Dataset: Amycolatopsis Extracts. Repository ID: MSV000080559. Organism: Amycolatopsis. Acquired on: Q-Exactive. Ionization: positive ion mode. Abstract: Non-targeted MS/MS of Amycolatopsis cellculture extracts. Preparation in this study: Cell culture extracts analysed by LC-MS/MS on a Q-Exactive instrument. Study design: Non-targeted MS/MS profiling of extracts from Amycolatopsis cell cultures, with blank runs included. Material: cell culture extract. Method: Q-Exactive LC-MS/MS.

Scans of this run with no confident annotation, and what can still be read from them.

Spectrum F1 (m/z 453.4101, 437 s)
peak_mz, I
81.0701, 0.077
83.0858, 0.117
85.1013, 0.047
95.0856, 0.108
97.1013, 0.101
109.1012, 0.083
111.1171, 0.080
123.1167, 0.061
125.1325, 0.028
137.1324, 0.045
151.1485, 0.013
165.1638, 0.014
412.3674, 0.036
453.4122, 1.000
Candidate ion formulas, none certain: C32H53O+, score 0.61. Under C32H53O+: assigned ions: 165.1638 C12H21+, 151.1485 C11H19+, 137.1324 C10H17+, 125.1325 C9H17+, 123.1167 C9H15+, 111.1171 C8H15+, 109.1012 C8H13+, 97.1013 C7H13+, 95.0856 C7H11+, 85.1013 C6H13+, 83.0858 C6H11+, 81.0701 C6H9+. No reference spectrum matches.

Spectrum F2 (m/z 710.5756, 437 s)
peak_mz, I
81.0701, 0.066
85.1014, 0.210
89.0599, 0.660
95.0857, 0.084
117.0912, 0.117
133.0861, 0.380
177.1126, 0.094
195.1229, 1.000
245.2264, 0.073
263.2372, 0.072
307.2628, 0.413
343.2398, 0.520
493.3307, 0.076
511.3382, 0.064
Fragments with one fitting formula: 117.0912 C6H13O2+, 95.0857 C7H11+, 89.0599 C4H9O2+, 85.1014 C6H13+, 81.0701 C6H9+. Formula: undetermined. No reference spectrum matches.

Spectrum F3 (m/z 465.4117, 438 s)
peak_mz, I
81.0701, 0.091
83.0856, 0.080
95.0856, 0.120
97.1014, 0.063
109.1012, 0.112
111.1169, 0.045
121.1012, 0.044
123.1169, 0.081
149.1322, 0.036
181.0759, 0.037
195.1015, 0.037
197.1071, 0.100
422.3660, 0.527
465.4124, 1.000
Fragments with one fitting formula: 149.1322 C11H17+, 123.1169 C9H15+, 121.1012 C9H13+, 111.1169 C8H15+, 109.1012 C8H13+, 97.1014 C7H13+, 95.0856 C7H11+, 83.0856 C6H11+, 81.0701 C6H9+. Formula: undetermined. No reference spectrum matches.

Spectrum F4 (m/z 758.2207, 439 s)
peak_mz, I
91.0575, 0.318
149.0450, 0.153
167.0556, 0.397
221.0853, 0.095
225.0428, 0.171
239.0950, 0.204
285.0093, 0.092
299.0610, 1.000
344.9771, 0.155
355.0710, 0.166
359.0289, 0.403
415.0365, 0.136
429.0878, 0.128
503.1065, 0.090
Reads as siloxane background ion. Confidence 0.95.

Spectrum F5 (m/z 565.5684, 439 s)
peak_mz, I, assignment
281.2948, 0.301, C18H37N2+
282.2788, 1.000, C18H36NO+
299.3052, 0.264, C18H39N2O+
309.3260, 0.326, C20H41N2+
310.3099, 0.969, C20H40NO+
327.3367, 0.233, C20H43N2O+
565.5663, 0.197, precursor
Likely N-[2-(hexadecanoylamino)ethyl]octadecanamide, CCCCCCCCCCCCCCCCCC(=O)NCCNC(=O)CCCCCCCCCCCCCCC or a close isomer (C36H72N2O2, [M+H]+). Likely class: Fatty Acyls. Confidence 0.73.
Structure candidates for C36H72N2O2 [M+H]+, most likely first: N-[2-(hexadecanoylamino)ethyl]octadecanamide, CCCCCCCCCCCCCCCCCC(=O)NCCNC(=O)CCCCCCCCCCCCCCC, p=73%; something else, p=27%

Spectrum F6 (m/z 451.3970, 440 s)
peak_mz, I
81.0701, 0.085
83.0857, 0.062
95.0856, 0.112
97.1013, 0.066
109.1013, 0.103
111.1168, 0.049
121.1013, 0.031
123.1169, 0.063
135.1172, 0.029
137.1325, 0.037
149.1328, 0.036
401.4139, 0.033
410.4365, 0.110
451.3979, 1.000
Fragments with one fitting formula: 149.1328 C11H17+, 137.1325 C10H17+, 135.1172 C10H15+, 123.1169 C9H15+, 121.1013 C9H13+, 111.1168 C8H15+, 109.1013 C8H13+, 97.1013 C7H13+, 95.0856 C7H11+, 83.0857 C6H11+, 81.0701 C6H9+. Formula: undetermined. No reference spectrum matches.

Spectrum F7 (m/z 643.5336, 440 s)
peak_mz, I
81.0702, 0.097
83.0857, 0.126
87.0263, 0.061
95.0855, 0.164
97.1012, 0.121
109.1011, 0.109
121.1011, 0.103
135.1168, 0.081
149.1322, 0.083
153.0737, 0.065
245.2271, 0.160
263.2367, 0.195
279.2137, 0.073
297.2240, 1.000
Fragments with one fitting formula: 149.1322 C11H17+, 135.1168 C10H15+, 121.1011 C9H13+, 109.1011 C8H13+, 97.1012 C7H13+, 95.0855 C7H11+, 83.0857 C6H11+, 81.0702 C6H9+. Candidate ion formulas, none certain: C38H75O5S+, score 0.10. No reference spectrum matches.

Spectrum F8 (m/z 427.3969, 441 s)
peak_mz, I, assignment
77.0059, 0.029, C2H5OS+
81.0701, 0.040, C6H9+
83.0857, 0.113, C6H11+
85.1014, 0.056, C6H13+
87.0265, 0.033, C4H7S+
95.0856, 0.032, C7H11+
97.1013, 0.117, C7H13+
109.1015, 0.021, C8H13+
111.1170, 0.059, C8H15+
123.1169, 0.016, C9H15+
125.1325, 0.019, C9H17+
409.3864, 0.015, C27H53S+ loss of H2O
410.3629, 0.016, 
427.3969, 1.000, precursor
Tentative composition C27H55OS+. Confidence 0.55.

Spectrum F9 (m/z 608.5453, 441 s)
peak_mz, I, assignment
75.0443, 0.279, C3H7O2+
87.0442, 0.221, C4H7O2+
89.0598, 1.000, 
91.0754, 0.163, C4H11O2+
95.0855, 0.078, C7H11+
107.0703, 0.131, C4H11O3+
109.1012, 0.082, C8H13+
131.0704, 0.222, C6H11O3+
133.0858, 0.154, 
145.0861, 0.081, C7H13O3+
149.0811, 0.356, C6H13O4+
163.0966, 0.932, C7H15O4+
255.1436, 0.244, C10H23O7+
367.2686, 0.243, C18H39O7+
Ion C34H74NO7+, likely [M+NH4]+ of C34H70O7; structure open. Confidence 0.85.

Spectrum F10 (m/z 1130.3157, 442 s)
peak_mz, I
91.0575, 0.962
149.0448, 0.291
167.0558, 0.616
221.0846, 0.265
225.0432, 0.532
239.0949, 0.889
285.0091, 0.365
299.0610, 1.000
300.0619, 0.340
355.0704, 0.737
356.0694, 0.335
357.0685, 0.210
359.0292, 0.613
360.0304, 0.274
Reads as siloxane background ion. Confidence 0.95.

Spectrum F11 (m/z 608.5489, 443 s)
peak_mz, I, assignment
75.0444, 0.325, C3H7O2+
87.0443, 0.090, C4H7O2+
89.0598, 1.000, 
91.0757, 0.090, C4H11O2+
95.0856, 0.183, C7H11+
107.0706, 0.144, C4H11O3+
131.0704, 0.350, C6H11O3+
145.0861, 0.082, C7H13O3+
147.1015, 0.090, C7H15O3+
149.0811, 0.450, C6H13O4+
163.0966, 0.984, C7H15O4+
237.1337, 0.146, C10H21O6+
255.1441, 0.333, C10H23O7+
367.2692, 0.227, C18H39O7+
Ion C34H74NO7+, likely [M+NH4]+ of C34H70O7; structure open. Confidence 0.85.

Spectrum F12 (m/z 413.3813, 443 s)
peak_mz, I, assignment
77.0057, 0.027, C2H5OS+
81.0701, 0.029, C6H9+
83.0857, 0.101, C6H11+
85.1013, 0.048, C6H13+
87.0265, 0.046, C4H7S+
91.0212, 0.014, C3H7OS+
95.0857, 0.035, C7H11+
97.1013, 0.101, C7H13+
100.0755, 0.011, 
101.0419, 0.016, C5H9S+
109.1013, 0.021, C8H13+
111.1169, 0.046, C8H15+
395.3694, 0.026, C26H51S+ loss of H2O
413.3813, 1.000, precursor
Tentative composition C26H53OS+. Confidence 0.84.

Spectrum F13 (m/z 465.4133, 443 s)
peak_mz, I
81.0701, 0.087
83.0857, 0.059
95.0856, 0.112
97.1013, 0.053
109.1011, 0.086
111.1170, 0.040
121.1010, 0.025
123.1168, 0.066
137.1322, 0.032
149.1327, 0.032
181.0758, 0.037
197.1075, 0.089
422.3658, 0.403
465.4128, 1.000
Fragments with one fitting formula: 149.1327 C11H17+, 137.1322 C10H17+, 123.1168 C9H15+, 121.1010 C9H13+, 111.1170 C8H15+, 109.1011 C8H13+, 97.1013 C7H13+, 95.0856 C7H11+, 83.0857 C6H11+, 81.0701 C6H9+. Formula: undetermined. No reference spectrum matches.

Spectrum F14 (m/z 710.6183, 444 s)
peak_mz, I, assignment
83.0857, 0.095, C6H11+
85.1013, 1.000, C6H13+
97.1013, 0.057, C7H13+
99.1169, 0.102, C7H15+
111.1167, 0.099, C8H15+
113.1323, 0.059, C8H17+
117.0910, 0.420, C6H13O2+
175.1331, 0.108, C9H19O3+
211.2424, 0.088, C15H31+
269.2841, 0.055, C18H37O+
283.2984, 0.053, C19H39O+
327.3268, 0.119, C21H43O2+
341.3420, 0.058, C22H45O2+
447.3462, 0.102, 
Tentative composition C39H84NO9+. Confidence 0.54.

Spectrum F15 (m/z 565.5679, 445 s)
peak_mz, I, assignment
101.0712, 0.084, C4H9N2O+
116.0529, 0.183, 
172.1155, 0.269, 
253.0924, 0.052, 
281.2950, 0.293, C18H37N2+
282.2786, 0.961, C18H36NO+
299.3049, 0.246, C18H39N2O+
309.3255, 0.296, C20H41N2+
310.3098, 1.000, C20H40NO+
324.1779, 0.158, 
327.3369, 0.211, C20H43N2O+
436.3033, 0.601, 
497.3052, 0.074, 
565.5652, 0.153, precursor
[M+H]+ of C36H72N2O2; a weak lead is N-[2-(hexadecanoylamino)ethyl]octadecanamide, CCCCCCCCCCCCCCCCCC(=O)NCCNC(=O)CCCCCCCCCCCCCCC or something close to it. Confidence 0.61.
Structure candidates for C36H72N2O2 [M+H]+, most likely first: N-[2-(hexadecanoylamino)ethyl]octadecanamide, CCCCCCCCCCCCCCCCCC(=O)NCCNC(=O)CCCCCCCCCCCCCCC, p=61%; something else, p=39%

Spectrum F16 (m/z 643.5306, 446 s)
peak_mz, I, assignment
81.0700, 0.152, C6H9+
83.0856, 0.123, C6H11+
95.0856, 0.222, C7H11+
97.1011, 0.170, C7H13+
109.1015, 0.101, C8H13+
121.1015, 0.163, C9H13+
133.1008, 0.100, C10H13+
135.1167, 0.129, C10H15+
149.1325, 0.114, C11H17+
163.1478, 0.096, C12H19+
245.2254, 0.242, 
263.2370, 0.285, C18H31O+
279.2133, 0.138, 
297.2241, 1.000, 
Tentative composition C39H72NaO5+. Another ion of the same compound would help confirm this. Confidence 0.75.

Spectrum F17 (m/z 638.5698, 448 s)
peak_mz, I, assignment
123.1168, 0.076, C9H15+
133.1013, 0.150, C10H13+
165.1274, 0.260, C11H17O+
175.1120, 0.092, C12H15O+
193.1223, 0.133, C12H17O2+
211.1332, 0.078, C12H19O3+
221.1178, 0.126, C13H17O3+
231.1746, 0.076, C16H23O+
249.1850, 0.274, C16H25O2+
277.1793, 0.543, C17H25O3+
463.4146, 0.214, C30H55O3+
519.4772, 1.000, C34H63O3+
529.4625, 0.192, 
547.4732, 0.260, 
Ion C39H76NO5+, likely [M+NH4]+ of C39H72O5; structure open. Confidence 0.89.

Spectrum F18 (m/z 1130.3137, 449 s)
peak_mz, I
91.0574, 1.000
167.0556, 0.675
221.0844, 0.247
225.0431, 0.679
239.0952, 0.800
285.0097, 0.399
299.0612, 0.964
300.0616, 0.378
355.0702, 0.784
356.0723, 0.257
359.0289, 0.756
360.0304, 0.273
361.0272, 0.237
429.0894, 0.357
Reads as siloxane background ion. Confidence 0.95.

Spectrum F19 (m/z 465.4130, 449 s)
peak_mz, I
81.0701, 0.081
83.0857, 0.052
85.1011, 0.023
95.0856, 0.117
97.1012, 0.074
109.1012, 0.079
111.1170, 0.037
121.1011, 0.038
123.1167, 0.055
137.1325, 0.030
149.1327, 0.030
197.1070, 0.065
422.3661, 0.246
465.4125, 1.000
Fragments with one fitting formula: 149.1327 C11H17+, 137.1325 C10H17+, 123.1167 C9H15+, 121.1011 C9H13+, 111.1170 C8H15+, 109.1012 C8H13+, 97.1012 C7H13+, 95.0856 C7H11+, 85.1011 C6H13+, 83.0857 C6H11+, 81.0701 C6H9+. Formula: undetermined. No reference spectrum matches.

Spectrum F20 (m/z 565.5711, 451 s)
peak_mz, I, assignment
101.0711, 0.117, C4H9N2O+
209.1177, 0.043, 
281.2947, 0.279, C18H37N2+
282.2788, 0.947, C18H36NO+
299.3047, 0.194, C18H39N2O+
309.3259, 0.276, C20H41N2+
310.3098, 1.000, C20H40NO+
327.3360, 0.232, C20H43N2O+
497.3040, 0.175, 
Likely N-[2-(hexadecanoylamino)ethyl]octadecanamide, CCCCCCCCCCCCCCCCCC(=O)NCCNC(=O)CCCCCCCCCCCCCCC or a close isomer (C36H72N2O2, [M+H]+). Confidence 0.72.
Structure candidates for C36H72N2O2 [M+H]+, most likely first: N-[2-(hexadecanoylamino)ethyl]octadecanamide, CCCCCCCCCCCCCCCCCC(=O)NCCNC(=O)CCCCCCCCCCCCCCC, p=72%; something else, p=28%

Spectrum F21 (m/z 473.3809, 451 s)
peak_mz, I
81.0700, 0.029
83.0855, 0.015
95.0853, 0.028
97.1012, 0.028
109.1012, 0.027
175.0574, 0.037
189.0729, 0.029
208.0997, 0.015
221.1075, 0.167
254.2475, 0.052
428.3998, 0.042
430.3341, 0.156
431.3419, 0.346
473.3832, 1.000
Fragments with one fitting formula: 109.1012 C8H13+, 97.1012 C7H13+, 95.0853 C7H11+, 81.0700 C6H9+. Formula: undetermined. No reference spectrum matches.

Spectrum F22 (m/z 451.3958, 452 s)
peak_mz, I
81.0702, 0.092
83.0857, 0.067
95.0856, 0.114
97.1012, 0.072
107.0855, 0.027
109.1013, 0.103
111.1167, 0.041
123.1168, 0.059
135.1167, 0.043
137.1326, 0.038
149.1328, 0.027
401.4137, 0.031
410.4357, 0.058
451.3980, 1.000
Fragments with one fitting formula: 149.1328 C11H17+, 137.1326 C10H17+, 135.1167 C10H15+, 123.1168 C9H15+, 111.1167 C8H15+, 109.1013 C8H13+, 107.0855 C8H11+, 97.1012 C7H13+, 95.0856 C7H11+, 83.0857 C6H11+, 81.0702 C6H9+. Candidate ion formulas, none certain: C32H51O+, score 0.28. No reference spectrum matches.

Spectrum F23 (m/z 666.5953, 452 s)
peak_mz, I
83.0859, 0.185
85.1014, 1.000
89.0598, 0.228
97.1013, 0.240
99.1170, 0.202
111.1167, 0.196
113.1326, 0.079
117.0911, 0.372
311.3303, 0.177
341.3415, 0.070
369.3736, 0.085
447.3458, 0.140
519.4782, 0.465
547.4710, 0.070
Fragments with one fitting formula: 113.1326 C8H17+, 111.1167 C8H15+, 99.1170 C7H15+, 97.1013 C7H13+, 89.0598 C4H9O2+, 85.1014 C6H13+, 83.0859 C6H11+. Candidate ion formulas, none certain: C41H81NO3P+, score 0.09. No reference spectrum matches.

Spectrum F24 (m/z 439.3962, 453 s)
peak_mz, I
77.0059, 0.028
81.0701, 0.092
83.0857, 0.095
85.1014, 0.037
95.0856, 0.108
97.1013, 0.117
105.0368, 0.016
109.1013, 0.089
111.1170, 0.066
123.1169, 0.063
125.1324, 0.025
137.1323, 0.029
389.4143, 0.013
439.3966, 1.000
Fragments with one fitting formula: 137.1323 C10H17+, 125.1324 C9H17+, 123.1169 C9H15+, 111.1170 C8H15+, 109.1013 C8H13+, 97.1013 C7H13+, 95.0856 C7H11+, 85.1014 C6H13+, 83.0857 C6H11+, 81.0701 C6H9+. Candidate ion formulas, none certain: C28H55OS+, score 0.34; C31H51O+, score 0.13. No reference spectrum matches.

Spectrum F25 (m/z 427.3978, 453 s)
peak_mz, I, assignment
77.0060, 0.031, C2H5OS+
81.0701, 0.037, C6H9+
83.0857, 0.115, C6H11+
85.1013, 0.060, C6H13+
87.0264, 0.037, C4H7S+
91.0214, 0.014, C3H7OS+
95.0857, 0.042, C7H11+
97.1012, 0.123, C7H13+
109.1010, 0.023, C8H13+
111.1169, 0.062, C8H15+
189.1307, 0.017, C10H21OS+
409.3859, 0.019, C27H53S+ loss of H2O
410.3637, 0.020, 
427.3969, 1.000, precursor
Tentative composition C27H55OS+. Confidence 0.55.

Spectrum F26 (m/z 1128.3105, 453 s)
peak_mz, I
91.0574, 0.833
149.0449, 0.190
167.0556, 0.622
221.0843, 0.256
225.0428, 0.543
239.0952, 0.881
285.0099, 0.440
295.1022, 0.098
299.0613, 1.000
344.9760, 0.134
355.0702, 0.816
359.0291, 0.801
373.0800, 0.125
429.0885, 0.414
Reads as siloxane background ion. Confidence 0.95.

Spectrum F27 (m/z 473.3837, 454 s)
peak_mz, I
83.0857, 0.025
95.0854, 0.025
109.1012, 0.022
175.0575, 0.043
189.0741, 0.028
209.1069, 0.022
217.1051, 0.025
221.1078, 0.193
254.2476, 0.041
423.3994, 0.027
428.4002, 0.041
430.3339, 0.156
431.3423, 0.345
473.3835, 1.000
Fragments with one fitting formula: 109.1012 C8H13+, 95.0854 C7H11+, 83.0857 C6H11+. Formula: undetermined. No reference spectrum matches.

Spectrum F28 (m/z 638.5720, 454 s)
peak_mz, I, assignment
123.1168, 0.086, C9H15+
133.1012, 0.117, C10H13+
147.1168, 0.068, C11H15+
155.0703, 0.070, C8H11O3+
165.1275, 0.251, C11H17O+
175.1119, 0.073, C12H15O+
193.1223, 0.112, C12H17O2+
221.1175, 0.123, C13H17O3+
249.1848, 0.220, C16H25O2+
277.1794, 0.517, C17H25O3+
463.4146, 0.198, C30H55O3+
519.4772, 1.000, C34H63O3+
529.4612, 0.155, 
547.4720, 0.223, 
Ion C39H76NO5+, likely [M+NH4]+ of C39H72O5; structure open. Confidence 0.89.

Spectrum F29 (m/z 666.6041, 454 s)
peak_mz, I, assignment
85.1014, 0.329, C6H13+
95.0859, 0.079, C7H11+
109.1012, 0.081, C8H13+
117.0911, 0.120, C6H13O2+
121.1004, 0.078, C9H13+
133.0857, 0.097, 
165.1279, 0.116, C11H17O+
207.1736, 0.092, C14H23O+
277.1791, 0.506, C17H25O3+
311.2929, 0.128, C20H39O2+
369.3734, 0.078, C24H49O2+
463.4134, 0.236, C30H55O3+
519.4771, 1.000, C34H63O3+
547.4718, 0.305, 
Tentative composition C41H80NO5+. Confidence 0.64.
